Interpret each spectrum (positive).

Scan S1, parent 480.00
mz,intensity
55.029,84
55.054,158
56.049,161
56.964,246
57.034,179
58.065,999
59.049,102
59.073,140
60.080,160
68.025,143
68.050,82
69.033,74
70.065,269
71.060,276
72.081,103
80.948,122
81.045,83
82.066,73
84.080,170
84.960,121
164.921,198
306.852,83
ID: Likely inorganic or metal-containing ion. A better scan would help confirm this. Estimated probability 0.78. Retention time: 1.2 min.

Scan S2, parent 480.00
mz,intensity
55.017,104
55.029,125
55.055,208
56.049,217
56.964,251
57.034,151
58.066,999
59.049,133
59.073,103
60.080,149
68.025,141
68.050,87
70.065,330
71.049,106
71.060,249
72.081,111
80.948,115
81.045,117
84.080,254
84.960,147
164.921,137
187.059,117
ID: Likely inorganic or metal-containing ion. A better scan would help confirm this. Estimated probability 0.78. Retention time: 1.2 min.

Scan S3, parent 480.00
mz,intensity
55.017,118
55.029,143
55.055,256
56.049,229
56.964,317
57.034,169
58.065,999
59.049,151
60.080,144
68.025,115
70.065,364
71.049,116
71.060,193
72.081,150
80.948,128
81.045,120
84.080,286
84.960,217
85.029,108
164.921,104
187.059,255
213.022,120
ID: Likely inorganic or metal-containing ion. A better scan would help confirm this. Estimated probability 0.78. Retention time: 1.3 min.

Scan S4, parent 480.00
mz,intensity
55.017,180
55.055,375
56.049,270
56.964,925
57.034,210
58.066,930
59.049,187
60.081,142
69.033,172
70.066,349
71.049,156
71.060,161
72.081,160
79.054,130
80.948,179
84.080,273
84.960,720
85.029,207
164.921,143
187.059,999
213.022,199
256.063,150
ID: Likely inorganic or metal-containing ion. A better scan would help confirm this. Estimated probability 0.78. Retention time: 1.3 min.

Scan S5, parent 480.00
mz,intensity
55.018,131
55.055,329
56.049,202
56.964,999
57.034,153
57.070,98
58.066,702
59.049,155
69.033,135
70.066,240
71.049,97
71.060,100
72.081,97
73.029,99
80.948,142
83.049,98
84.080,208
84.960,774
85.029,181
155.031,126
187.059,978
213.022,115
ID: Likely inorganic or metal-containing ion. A better scan would help confirm this. Estimated probability 0.78. Retention time: 1.3 min.

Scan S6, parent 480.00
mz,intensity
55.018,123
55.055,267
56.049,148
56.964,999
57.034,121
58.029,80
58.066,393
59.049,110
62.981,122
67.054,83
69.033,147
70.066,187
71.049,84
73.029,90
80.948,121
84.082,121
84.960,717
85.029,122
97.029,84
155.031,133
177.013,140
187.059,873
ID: Likely inorganic or metal-containing ion. A better scan would help confirm this. Estimated probability 0.78. Retention time: 1.3 min.

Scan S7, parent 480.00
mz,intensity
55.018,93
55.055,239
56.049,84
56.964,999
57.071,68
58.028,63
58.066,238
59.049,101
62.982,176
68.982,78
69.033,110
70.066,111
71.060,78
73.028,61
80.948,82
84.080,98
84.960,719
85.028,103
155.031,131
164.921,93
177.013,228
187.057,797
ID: Likely inorganic or metal-containing ion. A better scan would help confirm this. Estimated probability 0.78. Retention time: 1.3 min.

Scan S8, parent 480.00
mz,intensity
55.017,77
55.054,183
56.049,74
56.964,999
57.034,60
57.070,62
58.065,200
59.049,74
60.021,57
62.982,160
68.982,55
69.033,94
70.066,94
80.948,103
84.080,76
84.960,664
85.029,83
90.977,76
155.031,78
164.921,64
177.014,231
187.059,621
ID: Likely inorganic or metal-containing ion. A better scan would help confirm this. Estimated probability 0.78. Retention time: 1.4 min.

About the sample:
Study organism: Water
Study design: Inter-laboratory trial for non-target analysis of passive sampler extracts from a drinking water treatment plant. Extracts from source river water and treated drinking water (2 or 4 day exposure), a procedural blank and internal standards were analysed by many laboratories with a pre-defined and an in-house LC-HRMS method.
Sample: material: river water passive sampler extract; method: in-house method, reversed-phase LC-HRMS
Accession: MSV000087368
